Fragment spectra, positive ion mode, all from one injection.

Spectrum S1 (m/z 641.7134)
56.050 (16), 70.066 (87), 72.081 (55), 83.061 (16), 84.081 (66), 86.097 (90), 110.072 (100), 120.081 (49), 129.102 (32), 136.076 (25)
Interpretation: Small ions: 120.081 C8H10N+, 110.072 C5H8N3+, 86.097 C5H12N+, 84.081 C5H10N+, 83.061 C4H7N2+, 72.081 C4H10N+, 70.066 C4H8N+, 56.050 C3H6N+. tR 144 s.

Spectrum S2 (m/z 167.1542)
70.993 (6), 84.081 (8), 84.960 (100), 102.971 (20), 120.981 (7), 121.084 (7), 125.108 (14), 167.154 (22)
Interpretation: Best ion formula, uncertain: C10H19N2+. This spectrum alone may not be enough to confirm it. Some main peaks are unassigned, so the spectrum may be mixed. tR 15 s.

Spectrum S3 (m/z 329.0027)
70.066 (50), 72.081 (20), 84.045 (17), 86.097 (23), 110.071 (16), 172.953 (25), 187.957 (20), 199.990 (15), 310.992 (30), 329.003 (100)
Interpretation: Small ions: 110.071 C5H8N3+, 86.097 C5H12N+, 84.045 C4H6NO+, 72.081 C4H10N+, 70.066 C4H8N+. tR 29 s.

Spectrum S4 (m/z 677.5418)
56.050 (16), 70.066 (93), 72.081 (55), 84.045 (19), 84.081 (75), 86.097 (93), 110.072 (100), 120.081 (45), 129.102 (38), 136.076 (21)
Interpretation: Small ions: 120.081 C8H10N+, 110.072 C5H8N3+, 86.097 C5H12N+, 84.081 C5H10N+, 84.045 C4H6NO+, 72.081 C4H10N+, 70.066 C4H8N+, 56.050 C3H6N+. tR 145 s.

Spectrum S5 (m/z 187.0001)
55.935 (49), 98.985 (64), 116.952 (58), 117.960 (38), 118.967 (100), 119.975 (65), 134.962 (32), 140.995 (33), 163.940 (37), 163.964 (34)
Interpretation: Composition C3H8O7P+; not identified further. Some main peaks are unassigned, so the spectrum may be mixed. tR 75 s.

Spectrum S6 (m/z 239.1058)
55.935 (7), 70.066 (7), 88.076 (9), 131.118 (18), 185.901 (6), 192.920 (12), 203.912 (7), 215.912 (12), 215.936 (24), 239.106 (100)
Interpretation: Best ion formula, uncertain: C8H19N2O4S+. tR 40 s.

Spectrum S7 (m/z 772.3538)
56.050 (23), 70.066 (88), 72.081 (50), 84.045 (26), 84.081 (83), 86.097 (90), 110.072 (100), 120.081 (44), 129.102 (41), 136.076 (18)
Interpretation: Small ions: 120.081 C8H10N+, 110.072 C5H8N3+, 86.097 C5H12N+, 84.081 C5H10N+, 84.045 C4H6NO+, 72.081 C4H10N+, 70.066 C4H8N+, 56.050 C3H6N+. tR 148 s.

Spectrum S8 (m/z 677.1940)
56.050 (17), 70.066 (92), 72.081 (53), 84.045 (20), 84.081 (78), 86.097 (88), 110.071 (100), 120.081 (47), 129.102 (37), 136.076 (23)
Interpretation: Small ions: 120.081 C8H10N+, 110.071 C5H8N3+, 86.097 C5H12N+, 84.081 C5H10N+, 84.045 C4H6NO+, 72.081 C4H10N+, 70.066 C4H8N+, 56.050 C3H6N+. tR 146 s.

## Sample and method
Source: Golden Syrian hamster
MS platform: Q Exactive Plus
Study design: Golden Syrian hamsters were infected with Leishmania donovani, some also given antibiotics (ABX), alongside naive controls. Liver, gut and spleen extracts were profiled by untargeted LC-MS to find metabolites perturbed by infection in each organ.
Sample: health: infected with Leishmania donovani; treatment: antibiotics; method: C8 column, positive mode, Q Exactive Plus; material: spleen
Study: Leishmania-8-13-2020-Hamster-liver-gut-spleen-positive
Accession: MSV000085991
